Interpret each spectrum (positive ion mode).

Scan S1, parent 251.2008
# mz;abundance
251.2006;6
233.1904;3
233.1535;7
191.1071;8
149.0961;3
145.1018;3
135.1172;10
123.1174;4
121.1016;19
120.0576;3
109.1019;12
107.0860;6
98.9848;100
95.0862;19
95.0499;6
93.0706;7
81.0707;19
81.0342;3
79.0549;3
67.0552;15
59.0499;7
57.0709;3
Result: The ion is C16H27O2+. tR 981 s.

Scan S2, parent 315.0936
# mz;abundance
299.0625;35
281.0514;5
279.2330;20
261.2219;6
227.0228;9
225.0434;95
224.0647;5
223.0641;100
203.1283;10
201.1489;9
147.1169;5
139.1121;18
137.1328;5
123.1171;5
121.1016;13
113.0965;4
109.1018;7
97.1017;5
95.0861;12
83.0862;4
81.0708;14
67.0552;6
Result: Likely siloxane background ion. (p = 0.95). tR 982 s.

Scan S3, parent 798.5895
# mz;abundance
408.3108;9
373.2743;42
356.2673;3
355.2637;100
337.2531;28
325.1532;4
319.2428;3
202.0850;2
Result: [2M+NH4]+ of C24H38O4; a weak lead is 7alpha-hydroxy-3-oxo-5beta-cholan-24-oate, CC(CCC(=O)O)C1CCC2C3C(O)CC4CC(=O)CCC4(C)C3CCC12C or something close to it. Likely class: Steroids and steroid derivatives. Another ion of the same compound would help confirm this. (p = 0.63). tR 981 s.
Peaks: 337.2531: C24H33O+ | 355.2637: C24H35O2+ | 373.2743: C24H37O3+

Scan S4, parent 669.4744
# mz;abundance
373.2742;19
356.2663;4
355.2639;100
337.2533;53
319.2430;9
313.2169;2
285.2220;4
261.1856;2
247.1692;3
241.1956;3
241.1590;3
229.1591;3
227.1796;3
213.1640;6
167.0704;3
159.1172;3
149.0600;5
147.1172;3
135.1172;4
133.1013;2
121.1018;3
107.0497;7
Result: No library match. Ranked ion formulas (unconfirmed): C41H65O7+, score 0.73. Top candidate: [M+H]+ of C41H64O7. Assuming C41H65O7+: fragment formulas: 373.2742 C24H37O3+, 355.2639 C24H35O2+, 337.2533 C24H33O+, 319.2430 C24H31+, 213.1640 C16H21+, 149.0600 C9H9O2+, 107.0497 C7H7O+. tR 987 s.

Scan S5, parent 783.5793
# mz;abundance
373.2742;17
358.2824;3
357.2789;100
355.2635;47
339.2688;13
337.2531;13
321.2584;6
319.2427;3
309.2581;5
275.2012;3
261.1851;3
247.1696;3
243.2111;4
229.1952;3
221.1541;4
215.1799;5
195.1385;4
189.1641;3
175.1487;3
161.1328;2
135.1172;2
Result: [M+H]+ of C48H78O8; a weak lead is CC(CCC(=O)O)C1CCC2C3C(O)CC4CC(OC(=O)CCC(C)C5CCC6C7C(O)CC8CC(O)CCC8(C)C7CC(O)C56C)CCC4(C)C3CCC12C or something close to it. (p = 0.51). tR 977 s.
Peaks: 215.1799: C16H23+ | 309.2581: C23H33+ | 321.2584: C24H33+ | 337.2531: C24H33O+ | 339.2688: C24H35O+ | 355.2635: C24H35O2+ | 357.2789: C24H37O2+ | 373.2742: C24H37O3+
Structure candidates for C48H78O8 [M+H]+, most likely first: CC(CCC(=O)O)C1CCC2C3C(O)CC4CC(OC(=O)CCC(C)C5CCC6C7C(O)CC8CC(O)CCC8(C)C7CC(O)C56C)CCC4(C)C3CCC12C: 0.38 | CC(CCC(=O)OC1CCC2(C)C(C1)CC(O)C1C2CC(O)C2(C)C(C(C)CCC(=O)O)CCC12)C1CCC2C3CCC4CC(O)CCC4(C)C3CC(O)C12C: 0.10 | CC(CCC(=O)OC1CCC2(C)C(C1)CC(O)C1C2CC(O)C2(C)C(C(C)CCC(=O)O)CCC12)C1CCC2C3C(O)CC4CC(O)CCC4(C)C3CCC12C: 0.07 | none of these: 0.45

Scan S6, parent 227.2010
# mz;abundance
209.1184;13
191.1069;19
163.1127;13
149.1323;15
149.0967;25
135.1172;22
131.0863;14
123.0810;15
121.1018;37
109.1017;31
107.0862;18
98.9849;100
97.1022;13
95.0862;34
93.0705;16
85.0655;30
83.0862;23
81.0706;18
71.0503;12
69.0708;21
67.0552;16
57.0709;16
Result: C14H27O2+; most likely C14H26O2 as [M+H]+. No structure assigned. (p = 0.85). tR 991 s.
Peaks: 57.0709: C4H9+ | 67.0552: C5H7+ | 69.0708: C5H9+ | 71.0503: C4H7O+ | 81.0706: C6H9+ | 83.0862: C6H11+ | 85.0655: C5H9O+ | 93.0705: C7H9+ | 95.0862: C7H11+ | 97.1022: C7H13+ | 107.0862: C8H11+ | 109.1017: C8H13+ | 121.1018: C9H13+ | 123.0810: C8H11O+ | 149.1323: C11H17+ (loss of C3H10O2)

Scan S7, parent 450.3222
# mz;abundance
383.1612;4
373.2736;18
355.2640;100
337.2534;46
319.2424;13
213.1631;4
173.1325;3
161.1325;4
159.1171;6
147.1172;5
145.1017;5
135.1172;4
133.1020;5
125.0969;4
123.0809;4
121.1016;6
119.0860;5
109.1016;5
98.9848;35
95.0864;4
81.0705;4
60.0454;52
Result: Tentative composition C26H44NO5+. (p = 0.78). tR 983 s.
Peaks: 81.0705: C6H9+ | 109.1016: C8H13+ | 119.0860: C9H11+ | 121.1016: C9H13+ | 123.0809: C8H11O+ | 133.1020: C10H13+ | 135.1172: C10H15+ | 145.1017: C11H13+ | 147.1172: C11H15+ | 159.1171: C12H15+ | 319.2424: C24H31+ | 337.2534: C24H33O+ | 355.2640: C24H35O2+ (loss of C2H9NO3) | 373.2736: C24H37O3+ (loss of C2H7NO2)

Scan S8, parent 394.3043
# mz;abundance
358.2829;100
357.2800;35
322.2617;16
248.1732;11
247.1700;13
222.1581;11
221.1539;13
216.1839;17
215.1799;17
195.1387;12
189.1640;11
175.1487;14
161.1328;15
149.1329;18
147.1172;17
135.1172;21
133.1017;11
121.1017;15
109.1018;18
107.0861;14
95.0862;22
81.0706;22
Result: The ion is C24H41O4+. The selected precursor is its M+1 isotope peak. (p = 0.96). tR 973 s.

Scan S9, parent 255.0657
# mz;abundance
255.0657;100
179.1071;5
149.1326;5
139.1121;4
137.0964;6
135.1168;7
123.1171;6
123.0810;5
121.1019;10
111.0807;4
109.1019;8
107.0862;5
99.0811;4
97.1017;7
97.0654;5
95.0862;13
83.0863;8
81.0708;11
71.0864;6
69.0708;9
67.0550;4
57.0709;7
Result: The ion is C15H11O4+. Another ion of the same compound would help confirm this. tR 970 s.

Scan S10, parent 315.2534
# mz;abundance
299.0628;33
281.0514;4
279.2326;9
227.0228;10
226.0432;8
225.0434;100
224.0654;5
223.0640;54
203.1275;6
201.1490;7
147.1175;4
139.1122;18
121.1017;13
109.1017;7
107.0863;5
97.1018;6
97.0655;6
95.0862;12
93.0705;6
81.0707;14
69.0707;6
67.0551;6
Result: The ion is C18H35O4+. Much of the strong signal is not assigned to this ion. tR 982 s.

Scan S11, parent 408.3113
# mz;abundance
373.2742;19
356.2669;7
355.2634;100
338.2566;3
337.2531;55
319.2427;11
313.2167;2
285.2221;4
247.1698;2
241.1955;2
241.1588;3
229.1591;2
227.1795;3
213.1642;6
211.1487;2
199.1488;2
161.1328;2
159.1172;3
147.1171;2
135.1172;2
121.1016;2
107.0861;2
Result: [M+NH4]+ of C24H38O4; a weak lead is 7alpha-hydroxy-3-oxo-5beta-cholan-24-oate, CC(CCC(=O)O)C1CCC2C3C(O)CC4CC(=O)CCC4(C)C3CCC12C or something close to it. Likely class: Steroids and steroid derivatives. (p = 0.68). tR 981 s.
Peaks: 213.1642: C16H21+ | 319.2427: C24H31+ (loss of H11NO4) | 337.2531: C24H33O+ (loss of H9NO3) | 355.2634: C24H35O2+ (loss of 2 H2O + NH3) | 373.2742: C24H37O3+ (loss of H2O + NH3)
Structure candidates for C24H38O4 [M+NH4]+, most likely first: Apocholic acid, CC(CCC(=O)O)C1CCC2=C3CCC4CC(O)CCC4(C)C3CC(O)C21C: 0.30 | 7alpha-hydroxy-3-oxo-5beta-cholan-24-oate, CC(CCC(=O)O)C1CCC2C3C(O)CC4CC(=O)CCC4(C)C3CCC12C: 0.12 | none of these: 0.58

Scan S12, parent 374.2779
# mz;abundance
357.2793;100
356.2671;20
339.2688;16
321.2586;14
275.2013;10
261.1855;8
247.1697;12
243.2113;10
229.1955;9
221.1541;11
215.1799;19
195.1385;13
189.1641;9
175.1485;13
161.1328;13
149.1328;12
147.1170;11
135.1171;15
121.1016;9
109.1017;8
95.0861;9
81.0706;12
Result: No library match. No confident formula. Neutral losses: H2O to 356.2671. Low-mass fragments fit 161.1328 C12H17+, 149.1328 C11H17+, 147.1170 C11H15+, 135.1171 C10H15+, 121.1016 C9H13+, 109.1017 C8H13+, 95.0861 C7H11+, 81.0706 C6H9+. tR 974 s.

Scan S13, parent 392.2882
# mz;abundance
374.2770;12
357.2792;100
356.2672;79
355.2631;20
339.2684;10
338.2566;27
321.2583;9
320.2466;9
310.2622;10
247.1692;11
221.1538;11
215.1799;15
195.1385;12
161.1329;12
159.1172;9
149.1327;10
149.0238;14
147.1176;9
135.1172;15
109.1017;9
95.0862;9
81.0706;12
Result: The ion is C24H39O4+. The selected precursor is its M+1 isotope peak. tR 978 s.

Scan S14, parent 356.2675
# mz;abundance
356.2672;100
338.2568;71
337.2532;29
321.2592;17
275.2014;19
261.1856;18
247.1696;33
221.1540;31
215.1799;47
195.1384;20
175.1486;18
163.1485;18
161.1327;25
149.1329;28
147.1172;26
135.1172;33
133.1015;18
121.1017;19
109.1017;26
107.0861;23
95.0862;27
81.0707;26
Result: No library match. No confident formula. Neutral losses: H2O to 338.2568. Low-mass fragments fit 163.1485 C12H19+, 161.1327 C12H17+, 149.1329 C11H17+, 147.1172 C11H15+, 135.1172 C10H15+, 133.1015 C10H13+, 121.1017 C9H13+, 109.1017 C8H13+, 107.0861 C8H11+, 95.0862 C7H11+, 81.0707 C6H9+. tR 979 s.

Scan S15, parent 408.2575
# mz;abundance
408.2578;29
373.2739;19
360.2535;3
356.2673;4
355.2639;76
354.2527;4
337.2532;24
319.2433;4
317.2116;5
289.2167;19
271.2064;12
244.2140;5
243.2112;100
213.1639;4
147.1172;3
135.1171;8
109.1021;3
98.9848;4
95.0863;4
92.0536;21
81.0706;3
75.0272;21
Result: Tentative composition C23H38NO3S+. (p = 0.57). tR 977 s.
Peaks: 75.0272: C3H7S+ | 92.0536: C3H10NS+ | 135.1171: C10H15+ | 243.2112: C18H27+ | 271.2064: C19H27O+ | 289.2167: C19H29O2+ | 317.2116: C20H29O3+ (loss of C3H9NS) | 408.2578: precursor
Structure candidates for C23H37NO3S [M+H]+, most likely first: CSCCNC(=O)C1CC23CCC4C(C)(C(=O)O)CCCC4(C)C2CCC1C3 (in silico): 0.11 | none of these: 0.89

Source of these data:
Source: Mus musculus
Mass spectrometer: Q-Exactive
Study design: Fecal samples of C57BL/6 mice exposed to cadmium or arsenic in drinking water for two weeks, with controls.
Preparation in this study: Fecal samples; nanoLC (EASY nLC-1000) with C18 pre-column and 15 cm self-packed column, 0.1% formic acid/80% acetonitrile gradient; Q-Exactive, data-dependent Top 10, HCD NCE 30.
Strain: C57BL/6
Time: 2 weeks exposure
Medium: drinking water
Material: feces
Method: nanoLC Q-Exactive positive DDA
Project: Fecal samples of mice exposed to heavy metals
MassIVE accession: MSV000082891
